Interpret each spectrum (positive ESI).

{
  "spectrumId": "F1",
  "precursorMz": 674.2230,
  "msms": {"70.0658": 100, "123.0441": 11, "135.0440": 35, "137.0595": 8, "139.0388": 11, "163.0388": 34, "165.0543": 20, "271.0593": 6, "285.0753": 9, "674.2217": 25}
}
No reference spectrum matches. Ranked ion formulas (unconfirmed): C36H36NO12+ (100% of fragment height). Low-mass fragments fit 123.0441 C7H7O2+, 70.0658 C4H8N+. Often a marker: 70.0658 (proline immonium); isomers are possible. CE 27.5.

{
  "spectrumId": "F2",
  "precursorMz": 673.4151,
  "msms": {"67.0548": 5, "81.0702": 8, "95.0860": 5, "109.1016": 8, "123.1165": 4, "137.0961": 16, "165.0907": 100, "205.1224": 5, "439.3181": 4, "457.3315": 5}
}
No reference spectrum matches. No formula scored well. Low-mass fragments fit 137.0961 C9H13O+, 109.1016 C8H13+, 95.0860 C7H11+, 81.0702 C6H9+. CE 27.5.

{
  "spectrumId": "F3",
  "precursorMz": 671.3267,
  "msms": {"55.0551": [53, "C4H7+"], "67.0549": [99, "C5H7+"], "69.0341": [53, "C4H5O+"], "79.0548": [72, "C6H7+"], "81.0340": [100, "C5H5O+"], "81.0703": [59, "C6H9+"], "83.0496": [55, "C5H7O+"], "91.0546": [53, "C7H7+"], "93.0703": [56, "C7H9+"], "109.1015": [48, "C8H13+"]}
}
Tentative composition C33H51O14+. Confidence 0.63. CE 27.5.

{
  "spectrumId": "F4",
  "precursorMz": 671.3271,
  "msms": {"55.0550": [40, "C4H7+"], "67.0549": [100, "C5H7+"], "69.0341": [45, "C4H5O+"], "73.0290": [31, "C3H5O2+"], "79.0547": [48, "C6H7+"], "81.0340": [70, "C5H5O+"], "81.0704": [39, "C6H9+"], "91.0546": [33, "C7H7+"], "95.0494": [31, "C6H7O+"], "109.1013": [59, "C8H13+"]}
}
Tentative composition C33H51O14+. Confidence 0.63. CE 27.5.

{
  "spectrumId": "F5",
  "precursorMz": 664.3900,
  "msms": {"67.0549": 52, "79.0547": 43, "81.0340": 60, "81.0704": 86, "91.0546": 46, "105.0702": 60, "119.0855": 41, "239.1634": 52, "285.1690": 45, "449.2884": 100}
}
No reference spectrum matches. Ranked ion formulas (unconfirmed): C32H58NO13+ (92% of fragment height). Top candidate: [M+NH4]+ of C32H54O13. Under C32H58NO13+: assigned ions: 285.1690 C15H25O5+, 239.1634 C14H23O3+, 119.0855 C9H11+, 105.0702 C8H9+, 91.0546 C7H7+, 81.0704 C6H9+, 81.0340 C5H5O+, 79.0547 C6H7+, 67.0549 C5H7+. CE 27.5.

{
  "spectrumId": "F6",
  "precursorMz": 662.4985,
  "msms": {"67.0550": [85, "C5H7+"], "69.0705": [47, "C5H9+"], "79.0546": [68, "C6H7+"], "81.0702": [81, "C6H9+"], "91.0545": [72, "C7H7+"], "93.0701": [100, "C7H9+"], "95.0860": [68, "C7H11+"], "105.0704": [63, "C8H9+"], "107.0859": [53, "C8H11+"], "119.0856": [46, "C9H11+"]}
}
Tentative composition C39H68NO7+. Confidence 0.59. CE 27.5.

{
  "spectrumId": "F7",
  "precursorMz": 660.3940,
  "msms": {"67.0549": [36, "C5H7+"], "79.0548": [24, "C6H7+"], "81.0704": [55, "C6H9+"], "91.0547": [18, "C7H7+"], "93.0703": [38, "C7H9+"], "95.0857": [13, "C7H11+"], "107.0859": [20, "C8H11+"], "269.1740": [32, "C15H25O4+"], "445.2932": 15, "463.3046": [100, "C27H43O6+"]}
}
Ion C33H58NO12+, likely [M+NH4]+ of C33H54O12; structure open. Confidence 0.81. CE 27.5.

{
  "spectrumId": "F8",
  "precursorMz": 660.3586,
  "msms": {"67.0549": [42, "C5H7+"], "79.0547": [48, "C6H7+"], "81.0703": [30, "C6H9+"], "93.0702": [60, "C7H9+"], "107.0857": [36, "C8H11+"], "135.1166": [53, "C10H15+"], "163.1113": [25, "C11H15O+"], "255.1584": [61, "C14H23O4+"], "283.1534": [36, "C15H23O5+"], "463.2676": [100, "C26H39O7+"]}
}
Ion C32H54NO13+, likely [M+NH4]+ of C32H50O13; structure open. Confidence 0.81. CE 27.5.

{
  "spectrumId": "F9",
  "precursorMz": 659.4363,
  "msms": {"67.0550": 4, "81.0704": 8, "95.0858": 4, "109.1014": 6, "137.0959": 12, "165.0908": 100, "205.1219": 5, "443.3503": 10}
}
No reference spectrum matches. No formula scored well. Low-mass fragments fit 109.1014 C8H13+, 81.0704 C6H9+. CE 27.5.

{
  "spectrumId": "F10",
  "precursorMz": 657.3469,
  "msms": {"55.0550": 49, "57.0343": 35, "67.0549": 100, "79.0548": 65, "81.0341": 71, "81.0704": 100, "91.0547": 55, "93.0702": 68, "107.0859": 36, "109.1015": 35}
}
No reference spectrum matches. Ranked ion formulas (unconfirmed): C33H53O13+ (90% of fragment height); C31H54NaO13+ (95% of fragment height). Top candidate: [M+H]+ of C33H52O13. Under C33H53O13+: fragments: 109.1015 C8H13+, 107.0859 C8H11+, 93.0702 C7H9+, 91.0547 C7H7+, 81.0704 C6H9+, 81.0341 C5H5O+, 79.0548 C6H7+, 67.0549 C5H7+, 57.0343 C3H5O+, 55.0550 C4H7+. CE 27.5.

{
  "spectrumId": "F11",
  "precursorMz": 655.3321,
  "msms": {"55.0550": [36, "C4H7+"], "79.0547": [43, "C6H7+"], "81.0340": [100, "C5H5O+"], "81.0703": [46, "C6H9+"], "83.0497": [35, "C5H7O+"], "91.0546": [40, "C7H7+"], "93.0702": [39, "C7H9+"], "211.1327": [37, "C12H19O3+"], "493.2785": [69, "C27H41O8+"], "637.3203": [39, "C33H49O12+ (H2O lost)"]}
}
Tentative composition C33H51O13+. Confidence 0.81. CE 27.5.

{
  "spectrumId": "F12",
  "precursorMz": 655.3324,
  "msms": {"55.0550": [36, "C4H7+"], "67.0548": [67, "C5H7+"], "69.0341": [34, "C4H5O+"], "79.0547": [51, "C6H7+"], "81.0339": [100, "C5H5O+"], "81.0703": [41, "C6H9+"], "91.0545": [49, "C7H7+"], "93.0702": [32, "C7H9+"], "95.0494": [39, "C6H7O+"], "105.0699": [30, "C8H9+"]}
}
Tentative composition C33H51O13+. Confidence 0.81. CE 27.5.

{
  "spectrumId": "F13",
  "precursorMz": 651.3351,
  "msms": {"61.0291": [7, "C2H5O2+"], "67.0549": [7, "C5H7+"], "73.0290": [5, "C3H5O2+"], "81.0703": [5, "C6H9+"], "85.0289": [6, "C4H5O2+"], "93.0699": [8, "C7H9+"], "97.0288": [5, "C5H5O2+"], "439.1922": [10, "C20H32NaO9+"], "453.2120": [8, "C23H33O9+"], "651.3336": [100, "C32H52NaO12+ precursor"]}
}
Ion C32H52NaO12+, likely [M+Na]+ of C32H52O12; structure open. Confidence 0.88. CE 27.5.

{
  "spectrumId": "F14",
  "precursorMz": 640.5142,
  "msms": {"57.0707": [73, "C4H9+"], "67.0549": [80, "C5H7+"], "71.0861": [60, "C5H11+"], "79.0547": [52, "C6H7+"], "81.0704": [100, "C6H9+"], "91.0545": [46, "C7H7+"], "93.0702": [72, "C7H9+"], "95.0859": [61, "C7H11+"], "313.2737": [63, "C19H37O3+"], "507.4026": [85, "C31H55O5+"]}
}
Ion C37H70NO7+, likely [M+NH4]+ of C37H66O7; structure open. Confidence 0.71. CE 27.5.

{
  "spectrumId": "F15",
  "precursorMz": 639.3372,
  "msms": {"67.0549": [29, "C5H7+"], "79.0547": [30, "C6H7+"], "81.0340": [100, "C5H5O+"], "81.0704": [34, "C6H9+"], "91.0546": [33, "C7H7+"], "95.0495": [34, "C6H7O+"], "165.0908": [30, "C10H13O2+"], "193.1220": [42, "C12H17O2+"], "211.1324": [29, "C12H19O3+"], "639.3366": [32, "C33H51O12+ precursor"]}
}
Tentative composition C33H51O12+. Confidence 0.81. CE 27.5.

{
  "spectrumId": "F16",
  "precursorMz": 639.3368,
  "msms": {"67.0549": [26, "C5H7+"], "79.0547": [28, "C6H7+"], "81.0339": [100, "C5H5O+"], "81.0703": [32, "C6H9+"], "91.0546": [33, "C7H7+"], "95.0494": [31, "C6H7O+"], "105.0700": [26, "C8H9+"], "193.1219": [31, "C12H17O2+"], "211.1324": [31, "C12H19O3+"], "639.3356": [26, "C33H51O12+ precursor"]}
}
Tentative composition C33H51O12+. Confidence 0.81. CE 27.5.

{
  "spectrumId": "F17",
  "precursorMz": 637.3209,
  "msms": {"55.0550": [39, "C4H7+"], "67.0549": [36, "C5H7+"], "79.0547": [43, "C6H7+"], "81.0339": [100, "C5H5O+"], "81.0704": [33, "C6H9+"], "91.0546": [37, "C7H7+"], "93.0701": [32, "C7H9+"], "95.0494": [31, "C6H7O+"], "475.2671": 40, "637.3206": [65, "C33H49O12+ precursor"]}
}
Tentative composition C33H49O12+. Confidence 0.56. CE 27.5.

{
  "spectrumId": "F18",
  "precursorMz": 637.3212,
  "msms": {"55.0550": [33, "C4H7+"], "67.0549": [39, "C5H7+"], "79.0547": [37, "C6H7+"], "81.0339": [100, "C5H5O+"], "81.0703": [41, "C6H9+"], "83.0496": [28, "C5H7O+"], "91.0545": [39, "C7H7+"], "93.0701": [34, "C7H9+"], "105.0700": [30, "C8H9+"], "637.3214": [54, "C33H49O12+ precursor"]}
}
Tentative composition C33H49O12+. Confidence 0.56. CE 27.5.

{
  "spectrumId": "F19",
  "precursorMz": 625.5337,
  "msms": {"81.0704": [100, "C6H9+"], "93.0702": [65, "C7H9+"], "95.0858": [82, "C7H11+"], "105.0701": [58, "C8H9+"], "107.0856": [71, "C8H11+"], "109.1013": [47, "C8H13+"], "119.0856": [65, "C9H11+"], "121.1012": [43, "C9H13+"], "133.1009": [36, "C10H13+"], "625.5319": [41, "C45H69O+ precursor"]}
}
Tentative composition C45H69O+. Confidence 0.58. CE 27.5.

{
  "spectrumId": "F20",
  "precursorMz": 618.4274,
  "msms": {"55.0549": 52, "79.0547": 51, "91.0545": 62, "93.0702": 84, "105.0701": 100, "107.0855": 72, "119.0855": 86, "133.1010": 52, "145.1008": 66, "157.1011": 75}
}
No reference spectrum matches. Ranked ion formulas (unconfirmed): C36H61NO5P+ (100% of fragment height). Low-mass fragments fit 157.1011 C12H13+, 145.1008 C11H13+, 133.1010 C10H13+, 119.0855 C9H11+, 107.0855 C8H11+, 105.0701 C8H9+, 93.0702 C7H9+, 91.0545 C7H7+, 79.0547 C6H7+, 55.0549 C4H7+. Often a marker: 91.0545 (benzyl or tropylium); isomers are possible. CE 27.5.

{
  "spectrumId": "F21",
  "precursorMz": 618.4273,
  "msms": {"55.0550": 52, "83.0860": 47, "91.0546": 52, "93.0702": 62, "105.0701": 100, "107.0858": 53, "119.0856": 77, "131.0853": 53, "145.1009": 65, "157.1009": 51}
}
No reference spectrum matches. Ranked ion formulas (unconfirmed): C36H61NO5P+ (100% of fragment height). Low-mass fragments fit 157.1009 C12H13+, 145.1009 C11H13+, 131.0853 C10H11+, 119.0856 C9H11+, 107.0858 C8H11+, 105.0701 C8H9+, 93.0702 C7H9+, 91.0546 C7H7+, 83.0860 C6H11+, 55.0550 C4H7+. Often a marker: 91.0546 (benzyl or tropylium); isomers are possible. CE 27.5.

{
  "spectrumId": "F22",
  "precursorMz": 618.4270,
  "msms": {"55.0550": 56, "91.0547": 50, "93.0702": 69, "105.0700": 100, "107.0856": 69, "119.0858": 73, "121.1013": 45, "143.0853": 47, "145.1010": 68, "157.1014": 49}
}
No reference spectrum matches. Ranked ion formulas (unconfirmed): C36H61NO5P+ (90% of fragment height). Low-mass fragments fit 157.1014 C12H13+, 145.1010 C11H13+, 143.0853 C11H11+, 121.1013 C9H13+, 119.0858 C9H11+, 107.0856 C8H11+, 105.0700 C8H9+, 93.0702 C7H9+, 91.0547 C7H7+. Often a marker: 91.0547 (benzyl or tropylium); isomers are possible. CE 27.5.

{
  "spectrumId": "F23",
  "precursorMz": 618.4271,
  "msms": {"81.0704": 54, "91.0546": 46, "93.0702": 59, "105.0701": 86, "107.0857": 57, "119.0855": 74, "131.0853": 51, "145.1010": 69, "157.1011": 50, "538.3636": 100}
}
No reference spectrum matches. Ranked ion formulas (unconfirmed): C36H61NO5P+ (96% of fragment height). Low-mass fragments fit 157.1011 C12H13+, 145.1010 C11H13+, 131.0853 C10H11+, 119.0855 C9H11+, 107.0857 C8H11+, 105.0701 C8H9+, 93.0702 C7H9+, 91.0546 C7H7+, 81.0704 C6H9+. Often a marker: 91.0546 (benzyl or tropylium); isomers are possible. CE 27.5.

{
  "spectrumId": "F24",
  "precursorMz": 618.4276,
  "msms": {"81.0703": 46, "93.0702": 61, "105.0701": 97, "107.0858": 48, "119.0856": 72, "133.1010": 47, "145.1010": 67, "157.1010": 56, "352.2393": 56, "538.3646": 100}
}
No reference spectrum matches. Ranked ion formulas (unconfirmed): C36H61NO5P+ (91% of fragment height). Low-mass fragments fit 157.1010 C12H13+, 145.1010 C11H13+, 133.1010 C10H13+, 119.0856 C9H11+, 107.0858 C8H11+, 105.0701 C8H9+, 93.0702 C7H9+, 81.0703 C6H9+. CE 27.5.

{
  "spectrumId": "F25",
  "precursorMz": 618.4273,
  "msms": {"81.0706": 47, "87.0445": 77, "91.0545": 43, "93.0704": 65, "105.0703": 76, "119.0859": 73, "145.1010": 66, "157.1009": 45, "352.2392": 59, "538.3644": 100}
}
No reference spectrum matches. Ranked ion formulas (unconfirmed): C36H61NO5P+ (100% of fragment height). Low-mass fragments fit 157.1009 C12H13+, 145.1010 C11H13+, 119.0859 C9H11+, 105.0703 C8H9+, 93.0704 C7H9+, 91.0545 C7H7+, 87.0445 C4H7O2+, 81.0706 C6H9+. Often a marker: 91.0545 (benzyl or tropylium); isomers are possible. CE 27.5.

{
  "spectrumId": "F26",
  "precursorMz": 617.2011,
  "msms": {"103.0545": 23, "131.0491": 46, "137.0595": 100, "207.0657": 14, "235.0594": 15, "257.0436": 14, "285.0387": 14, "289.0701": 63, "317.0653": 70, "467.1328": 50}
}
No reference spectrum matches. Ranked ion formulas (unconfirmed): C34H33O11+ (97% of fragment height). Top candidate: [M+H]+ of C34H32O11. Under C34H33O11+: assigned ions: 467.1328 C25H23O9+, 317.0653 C16H13O7+, 289.0701 C15H13O6+, 285.0387 C15H9O6+, 257.0436 C14H9O5+, 235.0594 C12H11O5+, 207.0657 C11H11O4+, 137.0595 C8H9O2+, 131.0491 C9H7O+, 103.0545 C8H7+. CE 27.5.

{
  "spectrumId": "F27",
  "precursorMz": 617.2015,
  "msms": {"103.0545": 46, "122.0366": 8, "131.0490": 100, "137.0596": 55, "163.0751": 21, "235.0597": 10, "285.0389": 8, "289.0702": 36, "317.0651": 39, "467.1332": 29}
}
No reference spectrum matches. Ranked ion formulas (unconfirmed): C34H33O11+ (97% of fragment height). Top candidate: [M+H]+ of C34H32O11. Under C34H33O11+: main product ions: 467.1332 C25H23O9+, 317.0651 C16H13O7+, 289.0702 C15H13O6+, 285.0389 C15H9O6+, 235.0597 C12H11O5+, 163.0751 C10H11O2+, 137.0596 C8H9O2+, 131.0490 C9H7O+, 103.0545 C8H7+. CE 27.5.

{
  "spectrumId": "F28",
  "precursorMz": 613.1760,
  "msms": {"57.0343": [21, "C3H5O+"], "71.0498": [97, "C4H7O+"], "85.0289": [100, "C4H5O2+"], "123.0441": [35, "C7H7O2+"], "149.0232": [37, "C8H5O3+"], "153.0181": [58, "C7H5O4+"], "195.0285": [17, "C9H7O5+"], "231.0646": [27, "C13H11O4+"], "259.0595": [25, "C14H11O5+"], "305.0649": [44, "C15H13O7+"]}
}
[M+H]+ of C27H32O16; a weak lead is CC1OC(OCC2OC(Oc3cc(O)c4c(c3)OC(c3ccc(O)c(O)c3)C(O)C4=O)C(O)C(O)C2O)C(O)C(O)C1O or something close to it. Confidence 0.50. CE 27.5.

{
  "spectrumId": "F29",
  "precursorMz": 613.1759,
  "msms": {"57.0343": [19, "C3H5O+"], "71.0497": [100, "C4H7O+"], "85.0289": [99, "C4H5O2+"], "123.0440": [37, "C7H7O2+"], "149.0233": [38, "C8H5O3+"], "153.0180": [56, "C7H5O4+"], "195.0286": [17, "C9H7O5+"], "231.0649": [32, "C13H11O4+"], "259.0595": [28, "C14H11O5+"], "305.0650": [49, "C15H13O7+"]}
}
[M+H]+ of C27H32O16; a weak lead is CC1OC(OCC2OC(Oc3cc(O)c4c(c3)OC(c3ccc(O)c(O)c3)C(O)C4=O)C(O)C(O)C2O)C(O)C(O)C1O or something close to it. Confidence 0.50. CE 27.5.

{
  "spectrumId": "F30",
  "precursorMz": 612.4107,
  "msms": {"67.0549": [45, "C5H7+"], "79.0548": [45, "C6H7+"], "81.0340": [51, "C5H5O+"], "81.0705": [100, "C6H9+"], "91.0547": [46, "C7H7+"], "93.0702": [41, "C7H9+"], "95.0859": [38, "C7H11+"], "105.0702": [48, "C8H9+"], "119.0857": [39, "C9H11+"], "285.1691": [54, "C15H25O5+"]}
}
Tentative composition C33H58NO9+. Confidence 0.63. CE 27.5.

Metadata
Organism listed for the study: Cercis glabra
Acquired on: Q Exactive
Title: Reference metabolome of Cercis glabra, several tissues, redundant spectra removed
